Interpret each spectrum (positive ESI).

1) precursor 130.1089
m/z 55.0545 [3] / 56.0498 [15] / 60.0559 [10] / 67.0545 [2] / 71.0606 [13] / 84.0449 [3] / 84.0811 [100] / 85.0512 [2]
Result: Ion C4H12N5+, likely [M+H]+ of C4H11N5; structure open. Some main peaks are unassigned, so the spectrum may be mixed. The spectrum may be mixed. RT = 13.2 min Collision energy 40.

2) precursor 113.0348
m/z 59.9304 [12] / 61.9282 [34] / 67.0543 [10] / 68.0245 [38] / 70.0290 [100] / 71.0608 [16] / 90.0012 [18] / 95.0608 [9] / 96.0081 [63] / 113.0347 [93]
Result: Tentatively Uracil, O=c1cc[nH]c(=O)[nH]1 (C4H4N2O2, [M+H]+). RT = 13.3 min Collision energy 40.
Peak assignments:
113.0347 C4H5N2O2+ (precursor)
96.0081 C4H2NO2+ (loss of NH3)
70.0290 C3H4NO+ (loss of HNCO)
Ranked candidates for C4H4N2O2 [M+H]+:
Uracil, O=c1cc[nH]c(=O)[nH]1 0.51
4-iminooxazin-3-one, N=c1cco[nH]c1=O 0.06
something else 0.43

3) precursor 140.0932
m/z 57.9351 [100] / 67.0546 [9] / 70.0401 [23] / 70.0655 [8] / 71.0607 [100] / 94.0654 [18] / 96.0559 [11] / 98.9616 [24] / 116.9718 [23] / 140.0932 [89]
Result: Ion C5H10N5+, likely [M+H]+ of C5H9N5; structure open. The spectrum may be mixed. RT = 13.4 min Collision energy 40.

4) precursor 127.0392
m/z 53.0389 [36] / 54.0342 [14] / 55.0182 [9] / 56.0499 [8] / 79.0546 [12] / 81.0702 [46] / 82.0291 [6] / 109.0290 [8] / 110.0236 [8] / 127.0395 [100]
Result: Ion formula C6H7O3+; adduct and structure open. RT = 13.6 min Collision energy 40.

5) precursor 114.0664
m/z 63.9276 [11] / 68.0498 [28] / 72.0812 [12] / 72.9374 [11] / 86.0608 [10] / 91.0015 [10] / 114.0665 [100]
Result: Ion C4H8N3O+, likely [M+H]+ of C4H7N3O; structure open. RT = 13.3 min Collision energy 40.

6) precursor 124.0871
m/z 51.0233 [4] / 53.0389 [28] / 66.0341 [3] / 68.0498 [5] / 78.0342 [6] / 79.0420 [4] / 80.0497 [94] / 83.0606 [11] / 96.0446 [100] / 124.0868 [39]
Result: Ion C6H10N3+, likely [M+H]+ of C6H9N3; structure open. The spectrum may be mixed. RT = 13.7 min Collision energy 40.
Peak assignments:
124.0868 C6H10N3+ (precursor)
83.0606 C4H7N2+ (loss of C2H3N)
80.0497 C5H6N+ (loss of CH4N2)
78.0342 C5H4N+ (loss of CH6N2)
68.0498 C4H6N+ (loss of C2H4N2)
53.0389 C4H5+ (loss of C2H5N3)
Ranked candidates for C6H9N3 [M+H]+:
benzene-1,3,5-triamine, Nc1cc(N)cc(N)c1 0.12
2,5-dimethylpyrimidin-4-amine, Cc1ncc(C)c(N)n1 0.05
2-amino-4,6-dimethylpyrimidine, Cc1cc(C)nc(N)n1 0.04
something else 0.79

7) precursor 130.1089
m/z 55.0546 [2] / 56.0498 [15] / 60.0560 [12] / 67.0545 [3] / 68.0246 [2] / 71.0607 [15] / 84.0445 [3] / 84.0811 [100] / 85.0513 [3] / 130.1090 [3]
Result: Ion C4H12N5+, likely [M+H]+ of C4H11N5; structure open. Some main peaks are unassigned, so the spectrum may be mixed. The spectrum may be mixed. RT = 13.4 min Collision energy 40.

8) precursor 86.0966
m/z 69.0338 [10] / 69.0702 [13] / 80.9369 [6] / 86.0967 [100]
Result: Ion formula C5H12N+; adduct and structure open. RT = 13.3 min Collision energy 40.

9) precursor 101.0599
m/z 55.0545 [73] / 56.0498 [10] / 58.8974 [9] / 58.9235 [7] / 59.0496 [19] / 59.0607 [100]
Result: Ion formula C5H9O2+; adduct and structure open. This scan alone may not settle the call. The spectrum may be mixed. RT = 13.3 min Collision energy 40.

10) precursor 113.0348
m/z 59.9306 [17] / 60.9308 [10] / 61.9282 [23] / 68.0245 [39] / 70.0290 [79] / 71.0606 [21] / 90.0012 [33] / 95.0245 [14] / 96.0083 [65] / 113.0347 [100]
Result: Tentatively Uracil, O=c1cc[nH]c(=O)[nH]1 (C4H4N2O2, [M+H]+). RT = 13.5 min Collision energy 40.
Peak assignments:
113.0347 C4H5N2O2+ (precursor)
96.0083 C4H2NO2+ (loss of NH3)
95.0245 C4H3N2O+ (loss of H2O)
70.0290 C3H4NO+ (loss of HNCO)
Ranked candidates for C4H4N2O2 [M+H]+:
Uracil, O=c1cc[nH]c(=O)[nH]1 0.52
4-iminooxazin-3-one, N=c1cco[nH]c1=O 0.06
something else 0.42

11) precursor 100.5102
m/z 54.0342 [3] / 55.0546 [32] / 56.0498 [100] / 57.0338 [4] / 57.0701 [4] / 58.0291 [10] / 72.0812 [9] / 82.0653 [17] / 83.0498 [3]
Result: Unknown. The spectrum may be mixed. RT = 13.2 min Collision energy 40.

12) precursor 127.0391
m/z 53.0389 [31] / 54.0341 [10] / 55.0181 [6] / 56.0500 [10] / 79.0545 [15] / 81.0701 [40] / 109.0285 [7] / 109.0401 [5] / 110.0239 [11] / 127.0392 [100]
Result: Ion formula C6H7O3+; adduct and structure open. RT = 13.1 min Collision energy 40.

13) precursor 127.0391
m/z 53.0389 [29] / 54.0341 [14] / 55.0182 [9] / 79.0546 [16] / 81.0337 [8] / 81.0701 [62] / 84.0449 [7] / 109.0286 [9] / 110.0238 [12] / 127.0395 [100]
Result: Ion formula C6H7O3+; adduct and structure open. RT = 13.3 min Collision energy 40.

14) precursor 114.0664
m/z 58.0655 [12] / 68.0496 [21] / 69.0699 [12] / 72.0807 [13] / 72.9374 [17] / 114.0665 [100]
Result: Ion C4H8N3O+, likely [M+H]+ of C4H7N3O; structure open. RT = 13.4 min Collision energy 40.

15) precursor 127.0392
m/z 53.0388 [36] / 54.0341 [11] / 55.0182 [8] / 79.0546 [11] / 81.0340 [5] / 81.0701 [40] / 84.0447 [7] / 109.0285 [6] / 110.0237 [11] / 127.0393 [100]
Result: Ion formula C6H7O3+; adduct and structure open. RT = 13.0 min Collision energy 40.

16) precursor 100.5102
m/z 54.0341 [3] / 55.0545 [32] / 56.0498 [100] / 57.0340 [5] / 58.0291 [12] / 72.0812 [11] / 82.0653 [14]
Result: Not annotated. The spectrum may be mixed. RT = 13.4 min Collision energy 40.

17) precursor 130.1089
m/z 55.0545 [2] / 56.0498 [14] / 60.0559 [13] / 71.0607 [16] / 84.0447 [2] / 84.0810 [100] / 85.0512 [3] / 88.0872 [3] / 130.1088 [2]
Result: Ion C4H12N5+, likely [M+H]+ of C4H11N5; structure open. Some main peaks are unassigned, so the spectrum may be mixed. The spectrum may be mixed. RT = 13.7 min Collision energy 40.

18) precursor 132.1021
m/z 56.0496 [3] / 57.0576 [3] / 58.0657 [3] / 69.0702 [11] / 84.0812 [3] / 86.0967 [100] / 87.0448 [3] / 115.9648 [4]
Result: [M+H]+ of C6H13NO2; a weak lead is Isoleucine, CCC(C)C(N)C(=O)O or something close to it. Likely class: Carboxylic acids and derivatives. RT = 13.4 min Collision energy 40.
Peak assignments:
86.0967 C5H12N+ (loss of CH2O2)
69.0702 C5H9+ (loss of CH5NO2)
Ranked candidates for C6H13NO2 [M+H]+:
Isoleucine, CCC(C)C(N)C(=O)O 0.26
Leucine, CC(C)CC(N)C(=O)O 0.09
Norleucine, CCCCC(N)C(=O)O 0.03
something else 0.62

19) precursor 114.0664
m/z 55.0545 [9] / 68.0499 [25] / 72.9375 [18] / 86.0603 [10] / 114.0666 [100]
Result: Ion C4H8N3O+, likely [M+H]+ of C4H7N3O; structure open. RT = 13.1 min Collision energy 40.

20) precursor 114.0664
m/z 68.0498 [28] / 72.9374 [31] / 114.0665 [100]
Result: Ion formula C4H8N3O+; adduct and structure open. This scan alone may not settle the call. RT = 13.7 min Collision energy 40.

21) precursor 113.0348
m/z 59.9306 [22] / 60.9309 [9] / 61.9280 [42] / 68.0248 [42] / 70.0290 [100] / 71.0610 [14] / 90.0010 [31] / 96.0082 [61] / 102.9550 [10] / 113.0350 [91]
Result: Tentatively Uracil, O=c1cc[nH]c(=O)[nH]1 (C4H4N2O2, [M+H]+). RT = 13.7 min Collision energy 40.
Peak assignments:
113.0350 C4H5N2O2+ (precursor)
96.0082 C4H2NO2+ (loss of NH3)
70.0290 C3H4NO+ (loss of HNCO)
Ranked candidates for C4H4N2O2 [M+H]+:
Uracil, O=c1cc[nH]c(=O)[nH]1 0.52
4-iminooxazin-3-one, N=c1cco[nH]c1=O 0.06
something else 0.42

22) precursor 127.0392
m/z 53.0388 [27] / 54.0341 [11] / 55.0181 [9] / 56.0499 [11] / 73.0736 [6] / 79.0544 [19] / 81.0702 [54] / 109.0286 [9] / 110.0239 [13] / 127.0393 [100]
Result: Ion formula C6H7O3+; adduct and structure open. RT = 13.8 min Collision energy 40.

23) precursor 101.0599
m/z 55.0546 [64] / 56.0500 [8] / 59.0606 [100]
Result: Ion C5H9O2+, likely [M+H]+ of C5H8O2; structure open. Some main peaks are unassigned, so the spectrum may be mixed. The spectrum may be mixed. RT = 13.2 min Collision energy 40.

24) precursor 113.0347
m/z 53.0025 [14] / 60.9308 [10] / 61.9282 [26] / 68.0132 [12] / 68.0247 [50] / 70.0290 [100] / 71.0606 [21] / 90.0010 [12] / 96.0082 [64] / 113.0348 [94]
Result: Tentatively Uracil, O=c1cc[nH]c(=O)[nH]1 (C4H4N2O2, [M+H]+). RT = 13.1 min Collision energy 40.
Peak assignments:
113.0348 C4H5N2O2+ (precursor)
96.0082 C4H2NO2+ (loss of NH3)
70.0290 C3H4NO+ (loss of HNCO)
68.0132 C3H2NO+ (loss of CH3NO)
53.0025 C3HO+ (loss of CH4N2O)
Ranked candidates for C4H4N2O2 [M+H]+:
Uracil, O=c1cc[nH]c(=O)[nH]1 0.51
4-iminooxazin-3-one, N=c1cco[nH]c1=O 0.06
something else 0.43

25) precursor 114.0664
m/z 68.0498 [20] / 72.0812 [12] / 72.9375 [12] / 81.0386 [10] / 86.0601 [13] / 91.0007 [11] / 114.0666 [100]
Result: Ion C4H8N3O+, likely [M+H]+ of C4H7N3O; structure open. The spectrum may be mixed. RT = 13.5 min Collision energy 40.

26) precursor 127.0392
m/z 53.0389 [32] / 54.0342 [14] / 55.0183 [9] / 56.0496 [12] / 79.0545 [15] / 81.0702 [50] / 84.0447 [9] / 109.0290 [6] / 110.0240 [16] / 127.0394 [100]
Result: Ion formula C6H7O3+; adduct and structure open. RT = 13.5 min Collision energy 40.

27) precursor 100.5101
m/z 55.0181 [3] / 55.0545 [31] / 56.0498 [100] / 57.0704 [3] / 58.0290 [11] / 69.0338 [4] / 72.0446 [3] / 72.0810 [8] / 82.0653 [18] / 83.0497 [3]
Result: Unknown. The spectrum may be mixed. RT = 13.1 min Collision energy 40.

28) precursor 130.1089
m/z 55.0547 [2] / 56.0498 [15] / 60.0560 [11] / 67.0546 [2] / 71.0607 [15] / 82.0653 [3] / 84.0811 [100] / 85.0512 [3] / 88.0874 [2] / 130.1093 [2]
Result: Ion C4H12N5+, likely [M+H]+ of C4H11N5; structure open. Some main peaks are unassigned, so the spectrum may be mixed. The spectrum may be mixed. RT = 13.6 min Collision energy 40.

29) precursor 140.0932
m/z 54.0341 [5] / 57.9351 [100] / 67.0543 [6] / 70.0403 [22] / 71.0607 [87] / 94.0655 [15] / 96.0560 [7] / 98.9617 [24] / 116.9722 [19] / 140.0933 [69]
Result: Ion C5H10N5+, likely [M+H]+ of C5H9N5; structure open. The spectrum may be mixed. RT = 13.6 min Collision energy 40.

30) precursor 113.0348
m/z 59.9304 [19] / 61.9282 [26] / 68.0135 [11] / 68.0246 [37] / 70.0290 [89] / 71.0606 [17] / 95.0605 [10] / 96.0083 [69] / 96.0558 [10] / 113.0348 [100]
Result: Tentatively Uracil, O=c1cc[nH]c(=O)[nH]1 (C4H4N2O2, [M+H]+). RT = 13.2 min Collision energy 40.
Peak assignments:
113.0348 C4H5N2O2+ (precursor)
96.0083 C4H2NO2+ (loss of NH3)
70.0290 C3H4NO+ (loss of HNCO)
68.0135 C3H2NO+ (loss of CH3NO)
Ranked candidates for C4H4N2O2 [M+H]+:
Uracil, O=c1cc[nH]c(=O)[nH]1 0.51
4-iminooxazin-3-one, N=c1cco[nH]c1=O 0.06
something else 0.43

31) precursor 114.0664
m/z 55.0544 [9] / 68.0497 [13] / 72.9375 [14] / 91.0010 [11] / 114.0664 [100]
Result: Ion C4H8N3O+, likely [M+H]+ of C4H7N3O; structure open. RT = 13.8 min Collision energy 40.

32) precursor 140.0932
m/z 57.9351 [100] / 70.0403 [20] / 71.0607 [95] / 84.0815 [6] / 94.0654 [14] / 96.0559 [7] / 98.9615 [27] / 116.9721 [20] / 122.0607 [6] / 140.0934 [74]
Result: Ion C5H10N5+, likely [M+H]+ of C5H9N5; structure open. The spectrum may be mixed. RT = 13.8 min Collision energy 40.

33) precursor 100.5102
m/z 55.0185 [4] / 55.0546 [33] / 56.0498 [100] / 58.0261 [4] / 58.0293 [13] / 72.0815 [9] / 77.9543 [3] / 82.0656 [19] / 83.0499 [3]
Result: Unassigned. The spectrum may be mixed. RT = 13.7 min Collision energy 40.

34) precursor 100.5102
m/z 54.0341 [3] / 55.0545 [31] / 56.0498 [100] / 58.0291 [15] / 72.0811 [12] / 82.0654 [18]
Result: Not annotated. The spectrum may be mixed. RT = 13.6 min Collision energy 40.

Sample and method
Sample origin: Homo sapiens
Mass spectrometer: Thermo Fusion Tribrid Orbitrap
Material: feces
Extract: 80% methanol with 0.1% formic acid
Sample metadata: chromatography: Reversed phase; BEH C18 column (2.1 × 100 mm, 1.7 µm particle size; ); treatment: defined diet
Study: Global profiling for human feces
